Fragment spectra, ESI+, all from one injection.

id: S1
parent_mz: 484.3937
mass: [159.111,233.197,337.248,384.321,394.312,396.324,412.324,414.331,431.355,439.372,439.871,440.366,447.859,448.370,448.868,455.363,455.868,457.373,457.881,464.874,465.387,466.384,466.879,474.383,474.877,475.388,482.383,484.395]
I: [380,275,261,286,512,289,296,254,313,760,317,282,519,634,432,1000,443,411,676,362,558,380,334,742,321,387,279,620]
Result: Losses from the precursor: H2O to 466.384, 2 H2O to 448.370, CH3NO to 439.372. Formula: undetermined. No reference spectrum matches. Retention 5.1 min.

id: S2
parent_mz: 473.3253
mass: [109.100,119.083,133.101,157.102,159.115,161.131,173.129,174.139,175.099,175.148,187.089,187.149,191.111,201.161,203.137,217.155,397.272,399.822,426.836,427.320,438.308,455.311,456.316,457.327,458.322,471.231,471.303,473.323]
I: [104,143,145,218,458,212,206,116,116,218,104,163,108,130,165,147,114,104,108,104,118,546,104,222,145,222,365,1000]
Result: Composition C29H45O5+; not identified further. This scan alone may not settle the call. Retention 5.1 min.

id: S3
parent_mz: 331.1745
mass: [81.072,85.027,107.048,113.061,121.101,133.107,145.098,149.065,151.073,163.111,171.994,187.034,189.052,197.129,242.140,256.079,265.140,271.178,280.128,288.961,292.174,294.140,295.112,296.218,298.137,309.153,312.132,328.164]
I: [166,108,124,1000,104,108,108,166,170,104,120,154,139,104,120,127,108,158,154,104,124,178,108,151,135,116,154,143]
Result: Best ion formula, uncertain: C16H27O7+. Much of the strong signal is not assigned to this ion. Retention 5.1 min.

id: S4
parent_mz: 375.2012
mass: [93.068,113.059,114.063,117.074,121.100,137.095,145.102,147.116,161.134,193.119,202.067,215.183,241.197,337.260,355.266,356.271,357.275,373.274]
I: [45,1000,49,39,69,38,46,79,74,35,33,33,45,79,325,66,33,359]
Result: Fragments with one fitting formula: 147.116 C11H15+, 121.100 C9H13+. Formula: undetermined. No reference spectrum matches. Retention 5.2 min.

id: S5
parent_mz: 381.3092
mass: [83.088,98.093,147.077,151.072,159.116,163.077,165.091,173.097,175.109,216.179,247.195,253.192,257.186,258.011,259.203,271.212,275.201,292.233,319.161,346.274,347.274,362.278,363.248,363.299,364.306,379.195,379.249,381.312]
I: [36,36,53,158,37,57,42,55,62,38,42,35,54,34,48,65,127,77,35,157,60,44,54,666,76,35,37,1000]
label: [null,null,null,null,"C12H15+",null,"C10H13O2+",null,null,null,null,"C19H25+ (loss of C3H16N2O3)","C13H25N2O3+ (loss of C9H16)",null,null,null,null,null,null,"C22H36NO2+ (loss of H2O + NH3)",null,null,null,"C22H39N2O2+ (loss of H2O)","C22H40N2O2+•",null,null,"precursor"]
Result: Best ion formula, uncertain: C22H41N2O3+. Retention 5.2 min.

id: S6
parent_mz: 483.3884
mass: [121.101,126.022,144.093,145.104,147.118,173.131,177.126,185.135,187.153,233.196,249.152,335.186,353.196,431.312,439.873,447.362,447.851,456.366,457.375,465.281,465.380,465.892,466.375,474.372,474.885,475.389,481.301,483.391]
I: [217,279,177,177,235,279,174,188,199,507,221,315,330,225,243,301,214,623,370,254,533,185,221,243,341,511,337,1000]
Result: Fragments with one fitting formula: 121.101 C9H13+. Formula: undetermined. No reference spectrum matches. Retention 5.2 min.

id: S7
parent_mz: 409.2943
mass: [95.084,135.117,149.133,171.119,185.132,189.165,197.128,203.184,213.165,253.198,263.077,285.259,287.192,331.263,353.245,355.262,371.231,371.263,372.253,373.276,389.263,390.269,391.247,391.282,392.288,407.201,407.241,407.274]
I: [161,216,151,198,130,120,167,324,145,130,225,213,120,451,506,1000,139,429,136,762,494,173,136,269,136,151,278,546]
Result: C24H41O5+; most likely C24H40O5 as [M+H]+. No structure assigned. Retention 5.2 min.

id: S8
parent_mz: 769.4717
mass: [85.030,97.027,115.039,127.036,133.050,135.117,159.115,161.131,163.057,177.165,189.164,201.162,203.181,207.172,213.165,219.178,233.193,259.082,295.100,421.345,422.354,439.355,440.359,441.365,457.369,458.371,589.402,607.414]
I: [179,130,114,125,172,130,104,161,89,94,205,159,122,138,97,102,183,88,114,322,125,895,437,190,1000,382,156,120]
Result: Fragments with one fitting formula: 161.131 C12H17+, 135.117 C10H15+, 115.039 C5H7O3+. Formula: undetermined. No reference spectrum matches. Retention 5.2 min.

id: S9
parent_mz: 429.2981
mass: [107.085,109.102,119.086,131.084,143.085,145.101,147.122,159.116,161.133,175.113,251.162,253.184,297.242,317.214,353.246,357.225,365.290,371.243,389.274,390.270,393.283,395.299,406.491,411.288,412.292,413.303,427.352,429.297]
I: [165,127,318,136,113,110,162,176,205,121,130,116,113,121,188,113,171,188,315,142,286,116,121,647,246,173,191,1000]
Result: Composition C27H41O4+; not identified further. This scan alone may not settle the call. Retention 5.2 min.

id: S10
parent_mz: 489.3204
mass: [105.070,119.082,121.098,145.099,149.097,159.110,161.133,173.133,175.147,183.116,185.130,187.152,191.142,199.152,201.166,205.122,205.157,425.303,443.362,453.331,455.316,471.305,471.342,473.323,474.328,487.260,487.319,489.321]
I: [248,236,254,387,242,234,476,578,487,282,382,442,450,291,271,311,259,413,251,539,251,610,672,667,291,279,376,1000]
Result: Composition C29H45O6+; not identified further. Retention 5.3 min.

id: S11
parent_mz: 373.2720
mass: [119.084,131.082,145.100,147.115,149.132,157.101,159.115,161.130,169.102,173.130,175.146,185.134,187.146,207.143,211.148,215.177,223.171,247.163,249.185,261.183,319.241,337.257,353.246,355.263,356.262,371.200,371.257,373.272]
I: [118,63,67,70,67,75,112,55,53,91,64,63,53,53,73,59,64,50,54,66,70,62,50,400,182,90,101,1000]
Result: Composition C24H37O3+; not identified further. Retention 5.3 min.

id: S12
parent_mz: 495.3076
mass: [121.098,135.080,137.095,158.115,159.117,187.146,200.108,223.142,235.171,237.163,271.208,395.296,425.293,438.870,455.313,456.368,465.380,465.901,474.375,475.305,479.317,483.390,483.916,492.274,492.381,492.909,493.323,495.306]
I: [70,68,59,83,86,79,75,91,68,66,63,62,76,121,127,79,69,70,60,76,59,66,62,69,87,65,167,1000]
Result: Best ion formula, uncertain: C29H44NaO5+. Another ion of the same compound would help confirm this. Retention 5.3 min.

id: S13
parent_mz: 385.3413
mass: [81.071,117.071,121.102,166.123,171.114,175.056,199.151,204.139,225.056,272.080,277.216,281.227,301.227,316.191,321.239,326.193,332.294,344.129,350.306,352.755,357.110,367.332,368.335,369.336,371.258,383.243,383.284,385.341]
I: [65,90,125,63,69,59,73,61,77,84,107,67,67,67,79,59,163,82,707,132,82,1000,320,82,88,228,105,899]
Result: Best ion formula, uncertain: C22H45N2O3+. This scan alone may not settle the call. Retention 5.3 min.

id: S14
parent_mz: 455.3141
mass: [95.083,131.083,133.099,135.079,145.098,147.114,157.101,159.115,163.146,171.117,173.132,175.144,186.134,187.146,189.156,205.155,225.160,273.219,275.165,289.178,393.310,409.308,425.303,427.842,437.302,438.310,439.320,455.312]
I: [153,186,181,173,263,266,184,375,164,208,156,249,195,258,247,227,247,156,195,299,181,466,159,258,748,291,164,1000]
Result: Best ion formula, uncertain: C29H43O4+. This scan alone may not settle the call. Retention 5.3 min.

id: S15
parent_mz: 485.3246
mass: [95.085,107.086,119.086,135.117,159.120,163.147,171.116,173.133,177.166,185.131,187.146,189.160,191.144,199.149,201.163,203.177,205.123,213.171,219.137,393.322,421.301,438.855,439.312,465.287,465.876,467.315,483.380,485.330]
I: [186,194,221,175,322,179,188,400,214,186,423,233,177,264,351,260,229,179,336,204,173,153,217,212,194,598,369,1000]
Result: Losses from the precursor: H2O to 467.315. Fragments with one fitting formula: 171.116 C13H15+, 163.147 C12H19+, 135.117 C10H15+, 119.086 C9H11+, 107.086 C8H11+, 95.085 C7H11+. Formula: undetermined. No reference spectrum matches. Retention 5.3 min.

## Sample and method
Organism: Mus musculus
Instrument: maXis
Preparation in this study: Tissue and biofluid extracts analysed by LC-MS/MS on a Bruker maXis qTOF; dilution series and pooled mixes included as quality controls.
This injection: material: feces
Dataset: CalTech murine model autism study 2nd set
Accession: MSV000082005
